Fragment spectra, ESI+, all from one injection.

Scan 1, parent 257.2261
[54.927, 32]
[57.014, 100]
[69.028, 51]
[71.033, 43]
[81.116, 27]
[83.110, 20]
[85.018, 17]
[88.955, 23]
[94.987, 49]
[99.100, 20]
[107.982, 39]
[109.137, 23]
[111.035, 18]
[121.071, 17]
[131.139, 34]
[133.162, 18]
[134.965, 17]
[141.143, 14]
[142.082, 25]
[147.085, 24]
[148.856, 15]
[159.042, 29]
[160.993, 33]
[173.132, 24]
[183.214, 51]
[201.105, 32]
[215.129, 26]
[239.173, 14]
Unassigned. tR 2799 s.

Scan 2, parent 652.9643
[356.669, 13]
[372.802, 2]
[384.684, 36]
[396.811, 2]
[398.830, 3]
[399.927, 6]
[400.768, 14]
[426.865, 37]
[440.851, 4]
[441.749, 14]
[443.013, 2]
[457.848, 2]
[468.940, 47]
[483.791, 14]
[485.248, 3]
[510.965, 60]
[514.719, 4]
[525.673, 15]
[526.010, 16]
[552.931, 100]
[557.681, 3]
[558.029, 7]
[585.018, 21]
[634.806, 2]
Likely inorganic or metal-containing ion. tR 2800 s.

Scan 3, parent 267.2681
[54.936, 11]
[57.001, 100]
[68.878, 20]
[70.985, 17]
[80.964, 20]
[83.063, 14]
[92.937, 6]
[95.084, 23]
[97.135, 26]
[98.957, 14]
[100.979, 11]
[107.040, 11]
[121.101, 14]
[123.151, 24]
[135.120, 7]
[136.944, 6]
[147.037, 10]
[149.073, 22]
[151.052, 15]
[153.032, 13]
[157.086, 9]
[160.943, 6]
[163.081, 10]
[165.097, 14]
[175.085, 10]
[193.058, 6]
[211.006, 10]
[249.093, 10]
Unassigned. tR 2800 s.

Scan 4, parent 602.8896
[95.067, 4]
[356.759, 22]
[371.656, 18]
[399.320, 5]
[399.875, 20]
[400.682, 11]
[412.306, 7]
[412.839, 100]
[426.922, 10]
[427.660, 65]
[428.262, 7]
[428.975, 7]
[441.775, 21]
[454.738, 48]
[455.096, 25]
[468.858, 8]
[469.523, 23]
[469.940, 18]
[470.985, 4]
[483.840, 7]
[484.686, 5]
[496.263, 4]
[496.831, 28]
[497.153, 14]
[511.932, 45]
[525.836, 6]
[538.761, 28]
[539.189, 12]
Likely inorganic or metal-containing ion. tR 2799 s.

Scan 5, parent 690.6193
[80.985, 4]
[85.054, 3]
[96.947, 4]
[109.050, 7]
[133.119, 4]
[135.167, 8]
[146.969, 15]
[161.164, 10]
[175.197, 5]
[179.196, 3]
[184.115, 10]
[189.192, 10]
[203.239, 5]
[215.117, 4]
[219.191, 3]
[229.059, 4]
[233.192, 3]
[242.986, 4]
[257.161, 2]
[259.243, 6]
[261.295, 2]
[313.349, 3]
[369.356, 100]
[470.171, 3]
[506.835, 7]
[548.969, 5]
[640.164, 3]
Best ion formula, uncertain: C47H80NO2+. Much of the strong signal is not assigned to this ion. tR 2800 s.

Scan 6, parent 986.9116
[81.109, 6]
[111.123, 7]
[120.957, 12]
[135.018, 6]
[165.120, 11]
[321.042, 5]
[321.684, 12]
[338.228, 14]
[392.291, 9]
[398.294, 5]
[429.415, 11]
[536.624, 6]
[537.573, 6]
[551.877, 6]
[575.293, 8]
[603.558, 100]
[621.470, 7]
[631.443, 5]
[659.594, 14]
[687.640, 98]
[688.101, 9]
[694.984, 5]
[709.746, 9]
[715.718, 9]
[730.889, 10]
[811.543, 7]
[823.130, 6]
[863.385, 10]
The ion is C63H120NO6+. tR 2799 s.

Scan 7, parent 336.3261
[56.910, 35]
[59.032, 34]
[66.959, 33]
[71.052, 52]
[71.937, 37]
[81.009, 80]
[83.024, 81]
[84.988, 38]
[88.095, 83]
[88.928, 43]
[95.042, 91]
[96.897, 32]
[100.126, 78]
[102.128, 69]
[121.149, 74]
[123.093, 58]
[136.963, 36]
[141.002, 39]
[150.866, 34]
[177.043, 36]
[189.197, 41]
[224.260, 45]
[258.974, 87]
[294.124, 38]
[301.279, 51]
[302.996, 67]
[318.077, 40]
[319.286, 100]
Best ion formula, uncertain: C22H42NO+. tR 2801 s.

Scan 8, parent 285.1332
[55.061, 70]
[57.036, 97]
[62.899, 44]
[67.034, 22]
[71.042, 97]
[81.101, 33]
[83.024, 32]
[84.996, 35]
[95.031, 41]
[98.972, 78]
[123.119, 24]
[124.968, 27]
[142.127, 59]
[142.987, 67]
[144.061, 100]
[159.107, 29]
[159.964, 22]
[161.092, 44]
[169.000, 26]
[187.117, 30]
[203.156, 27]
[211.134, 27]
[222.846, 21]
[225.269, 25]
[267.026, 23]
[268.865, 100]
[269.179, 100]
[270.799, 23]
Unassigned. tR 2800 s.

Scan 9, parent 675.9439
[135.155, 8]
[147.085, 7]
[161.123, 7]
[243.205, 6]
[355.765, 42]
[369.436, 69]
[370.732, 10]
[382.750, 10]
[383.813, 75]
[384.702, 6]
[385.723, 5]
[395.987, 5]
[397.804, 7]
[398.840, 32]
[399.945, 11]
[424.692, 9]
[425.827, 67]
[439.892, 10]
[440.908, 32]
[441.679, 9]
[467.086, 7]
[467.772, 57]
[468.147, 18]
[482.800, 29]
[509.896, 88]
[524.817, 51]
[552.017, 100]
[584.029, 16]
Likely inorganic or metal-containing ion. tR 2800 s.

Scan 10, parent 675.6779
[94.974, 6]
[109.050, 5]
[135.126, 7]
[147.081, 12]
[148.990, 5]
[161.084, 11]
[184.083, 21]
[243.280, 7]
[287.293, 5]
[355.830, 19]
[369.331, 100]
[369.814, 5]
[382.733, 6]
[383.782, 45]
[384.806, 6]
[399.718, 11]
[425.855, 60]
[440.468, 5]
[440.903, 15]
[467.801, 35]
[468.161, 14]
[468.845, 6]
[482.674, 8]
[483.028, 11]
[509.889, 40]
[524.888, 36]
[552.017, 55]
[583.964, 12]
Likely inorganic or metal-containing ion. This scan alone may not settle the call. tR 2798 s.

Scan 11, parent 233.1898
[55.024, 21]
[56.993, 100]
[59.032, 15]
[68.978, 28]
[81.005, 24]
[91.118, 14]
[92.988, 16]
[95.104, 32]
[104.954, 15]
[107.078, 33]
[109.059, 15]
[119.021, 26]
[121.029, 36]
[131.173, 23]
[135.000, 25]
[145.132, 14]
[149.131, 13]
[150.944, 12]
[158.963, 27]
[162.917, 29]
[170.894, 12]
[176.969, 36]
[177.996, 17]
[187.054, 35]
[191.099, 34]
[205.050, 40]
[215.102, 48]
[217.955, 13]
No annotation. tR 2799 s.

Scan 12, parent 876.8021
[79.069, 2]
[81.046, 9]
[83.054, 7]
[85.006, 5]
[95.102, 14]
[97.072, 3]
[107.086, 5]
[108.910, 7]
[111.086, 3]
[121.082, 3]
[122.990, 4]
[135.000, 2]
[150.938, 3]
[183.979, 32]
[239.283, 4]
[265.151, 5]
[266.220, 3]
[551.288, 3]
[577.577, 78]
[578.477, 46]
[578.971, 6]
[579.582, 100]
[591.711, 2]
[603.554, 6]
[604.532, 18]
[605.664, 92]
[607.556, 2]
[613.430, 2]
Fragments: 603.554 C36H75O6+, 578.477 C35H64NO5+, 107.086 C8H11+. Best ion formula, uncertain: C55H106NO6+. tR 2800 s.

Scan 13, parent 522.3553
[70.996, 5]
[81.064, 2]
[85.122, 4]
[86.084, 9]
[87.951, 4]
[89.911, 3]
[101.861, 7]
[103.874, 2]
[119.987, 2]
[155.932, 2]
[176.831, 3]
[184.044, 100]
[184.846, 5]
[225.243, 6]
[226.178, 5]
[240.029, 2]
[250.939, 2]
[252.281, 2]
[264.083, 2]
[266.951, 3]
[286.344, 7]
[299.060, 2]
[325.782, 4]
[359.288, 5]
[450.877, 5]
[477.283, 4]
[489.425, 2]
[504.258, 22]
Best ion formula, uncertain: C26H53NO7P+. tR 2799 s.

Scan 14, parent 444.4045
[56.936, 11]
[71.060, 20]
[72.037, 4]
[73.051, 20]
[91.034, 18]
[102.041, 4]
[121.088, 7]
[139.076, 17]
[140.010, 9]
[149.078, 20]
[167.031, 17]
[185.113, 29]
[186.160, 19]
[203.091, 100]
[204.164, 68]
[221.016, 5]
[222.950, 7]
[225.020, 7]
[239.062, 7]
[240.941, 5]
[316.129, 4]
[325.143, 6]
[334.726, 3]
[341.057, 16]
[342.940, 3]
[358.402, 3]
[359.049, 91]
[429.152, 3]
Best ion formula, uncertain: C26H54NO4+. Much of the strong signal is not assigned to this ion. tR 2798 s.

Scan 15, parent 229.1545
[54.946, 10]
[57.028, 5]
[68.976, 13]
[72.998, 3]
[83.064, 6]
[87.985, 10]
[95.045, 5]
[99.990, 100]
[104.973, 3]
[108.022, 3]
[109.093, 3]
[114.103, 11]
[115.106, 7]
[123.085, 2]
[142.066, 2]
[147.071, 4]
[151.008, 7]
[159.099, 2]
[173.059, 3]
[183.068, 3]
Best ion formula, uncertain: C11H21N2O3+. tR 2800 s.

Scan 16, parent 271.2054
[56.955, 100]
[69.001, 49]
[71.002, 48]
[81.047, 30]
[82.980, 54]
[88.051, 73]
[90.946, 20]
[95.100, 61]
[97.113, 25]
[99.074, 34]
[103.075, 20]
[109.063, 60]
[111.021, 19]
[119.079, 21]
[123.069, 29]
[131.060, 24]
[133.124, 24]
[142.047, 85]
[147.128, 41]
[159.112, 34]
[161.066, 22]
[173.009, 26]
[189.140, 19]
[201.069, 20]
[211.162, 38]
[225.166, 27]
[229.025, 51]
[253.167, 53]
No confident match or formula. tR 2799 s.

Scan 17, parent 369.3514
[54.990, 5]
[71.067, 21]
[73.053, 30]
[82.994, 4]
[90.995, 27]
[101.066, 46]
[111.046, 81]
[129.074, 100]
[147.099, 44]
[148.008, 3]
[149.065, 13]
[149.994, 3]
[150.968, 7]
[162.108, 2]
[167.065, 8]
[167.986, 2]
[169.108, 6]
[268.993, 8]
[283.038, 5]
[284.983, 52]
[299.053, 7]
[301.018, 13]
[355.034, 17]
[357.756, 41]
Best ion formula, uncertain: C27H45+. Possibly formed in the source. Much of the strong signal is not assigned to this ion. tR 2799 s.

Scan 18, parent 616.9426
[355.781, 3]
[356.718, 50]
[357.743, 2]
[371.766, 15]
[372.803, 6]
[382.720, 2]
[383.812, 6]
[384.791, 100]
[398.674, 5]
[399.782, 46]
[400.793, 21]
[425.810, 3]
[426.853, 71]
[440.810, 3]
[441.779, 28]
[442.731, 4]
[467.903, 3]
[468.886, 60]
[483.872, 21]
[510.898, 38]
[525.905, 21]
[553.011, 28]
Likely inorganic or metal-containing ion. tR 2800 s.

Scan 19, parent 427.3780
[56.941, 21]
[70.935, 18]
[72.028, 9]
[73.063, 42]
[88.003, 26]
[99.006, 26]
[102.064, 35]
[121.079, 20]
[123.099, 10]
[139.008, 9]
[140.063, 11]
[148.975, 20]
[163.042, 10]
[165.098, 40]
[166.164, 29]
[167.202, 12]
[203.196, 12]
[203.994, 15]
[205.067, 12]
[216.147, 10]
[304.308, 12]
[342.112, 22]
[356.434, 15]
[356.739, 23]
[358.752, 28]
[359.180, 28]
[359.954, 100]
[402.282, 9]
Best ion formula, uncertain: C26H51O4+. This scan alone may not settle the call. Much of the strong signal is not assigned to this ion. tR 2799 s.

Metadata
Organism or sample type: Homo sapiens
Instrument: Orbitrap Eclipse
Run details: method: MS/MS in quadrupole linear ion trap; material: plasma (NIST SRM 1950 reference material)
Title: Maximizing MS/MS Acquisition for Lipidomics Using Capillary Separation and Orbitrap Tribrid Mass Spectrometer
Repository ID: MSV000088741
